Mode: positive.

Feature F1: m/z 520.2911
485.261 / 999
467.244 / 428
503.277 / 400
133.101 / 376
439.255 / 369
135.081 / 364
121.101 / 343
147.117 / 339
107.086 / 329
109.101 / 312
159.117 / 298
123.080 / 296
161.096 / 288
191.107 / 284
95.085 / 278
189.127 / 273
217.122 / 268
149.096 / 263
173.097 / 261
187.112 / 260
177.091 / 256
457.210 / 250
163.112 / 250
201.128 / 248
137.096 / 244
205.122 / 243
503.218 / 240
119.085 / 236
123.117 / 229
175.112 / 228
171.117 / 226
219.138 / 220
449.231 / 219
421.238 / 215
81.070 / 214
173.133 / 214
Ion C28H42NO8+, likely [M+NH4]+ of C28H38O8; structure open. Confidence 0.96. Observed at 8.7 min.
Peak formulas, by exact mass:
- 81.070 C6H9+
- 95.085 C7H11+
- 107.086 C8H11+
- 109.101 C8H13+
- 119.085 C9H11+
- 121.101 C9H13+
- 123.080 C8H11O+
- 123.117 C9H15+
- 133.101 C10H13+
- 135.081 C9H11O+
- 137.096 C9H13O+
- 147.117 C11H15+
- 149.096 C10H13O+
- 159.117 C12H15+
- 161.096 C11H13O+
- 163.112 C11H15O+
- 171.117 C13H15+
- 173.097 C12H13O+
- 173.133 C13H17+
- 175.112 C12H15O+
- 177.091 C11H13O2+
- 187.112 C13H15O+
- 189.127 C13H17O+
- 191.107 C12H15O2+
- 201.128 C14H17O+
- 205.122 C13H17O2+
- 217.122 C14H17O2+
- 219.138 C14H19O2+
- 421.238 C27H33O4+ (CH9NO4 lost)
- 467.244 C28H35O6+ (2 H2O + NH3 lost)

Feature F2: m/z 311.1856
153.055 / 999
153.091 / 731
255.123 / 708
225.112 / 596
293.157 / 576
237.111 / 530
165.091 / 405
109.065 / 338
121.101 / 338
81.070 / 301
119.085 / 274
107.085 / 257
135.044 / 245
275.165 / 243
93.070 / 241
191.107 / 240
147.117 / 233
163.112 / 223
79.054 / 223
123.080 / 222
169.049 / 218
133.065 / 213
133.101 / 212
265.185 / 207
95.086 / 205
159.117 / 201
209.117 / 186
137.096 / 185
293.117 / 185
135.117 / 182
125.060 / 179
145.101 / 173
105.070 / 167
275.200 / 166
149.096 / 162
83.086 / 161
Ion C17H27O5+, likely [M+H]+ of C17H26O5; structure open. Confidence 0.74. Observed at 8.7 min.
Peak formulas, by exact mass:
- 79.054 C6H7+
- 81.070 C6H9+
- 83.086 C6H11+
- 93.070 C7H9+
- 95.086 C7H11+
- 105.070 C8H9+
- 107.085 C8H11+
- 109.065 C7H9O+
- 119.085 C9H11+ (C8H16O5 lost)
- 121.101 C9H13+ (C8H14O5 lost)
- 123.080 C8H11O+ (C9H16O4 lost)
- 125.060 C7H9O2+ (C10H18O3 lost)
- 133.065 C9H9O+ (C8H18O4 lost)
- 133.101 C10H13+ (C7H14O5 lost)
- 135.044 C8H7O2+ (C9H20O3 lost)
- 135.117 C10H15+ (C7H12O5 lost)
- 137.096 C9H13O+ (C8H14O4 lost)
- 145.101 C11H13+ (C6H14O5 lost)
- 147.117 C11H15+ (C6H12O5 lost)
- 149.096 C10H13O+ (C7H14O4 lost)
- 153.055 C8H9O3+ (C9H18O2 lost)
- 153.091 C9H13O2+ (C8H14O3 lost)
- 159.117 C12H15+ (C5H12O5 lost)
- 163.112 C11H15O+ (C6H12O4 lost)
- 165.091 C10H13O2+ (C7H14O3 lost)
- 169.049 C8H9O4+ (C9H18O lost)
- 191.107 C12H15O2+ (C5H12O3 lost)
- 209.117 C12H17O3+ (C5H10O2 lost)
- 225.112 C12H17O4+ (C5H10O lost)
- 237.111 C13H17O4+ (C4H10O lost)
- 255.123 C13H19O5+ (C4H8 lost)
- 275.165 C17H23O3+ (2 H2O lost)

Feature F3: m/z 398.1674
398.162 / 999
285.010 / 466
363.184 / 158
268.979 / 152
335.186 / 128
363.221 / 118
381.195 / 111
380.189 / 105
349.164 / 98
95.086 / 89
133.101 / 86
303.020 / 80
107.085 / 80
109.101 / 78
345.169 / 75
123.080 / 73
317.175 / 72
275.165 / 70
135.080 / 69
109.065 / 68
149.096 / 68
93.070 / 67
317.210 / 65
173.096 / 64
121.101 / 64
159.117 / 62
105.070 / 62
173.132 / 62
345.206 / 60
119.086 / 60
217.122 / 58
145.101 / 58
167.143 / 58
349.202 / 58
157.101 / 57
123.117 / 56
Likely siloxane background ion. A better scan would help confirm this. Confidence 0.93. Observed at 8.8 min.

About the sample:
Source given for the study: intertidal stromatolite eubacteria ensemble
Mass spectrometer: Q Exactive
Preparation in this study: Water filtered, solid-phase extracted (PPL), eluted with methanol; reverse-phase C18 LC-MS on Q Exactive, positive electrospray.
Site: S1
Method: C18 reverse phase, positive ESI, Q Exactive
Material: pool water (dissolved organic matter)
Setting: stromatolite barrage pool
Dataset: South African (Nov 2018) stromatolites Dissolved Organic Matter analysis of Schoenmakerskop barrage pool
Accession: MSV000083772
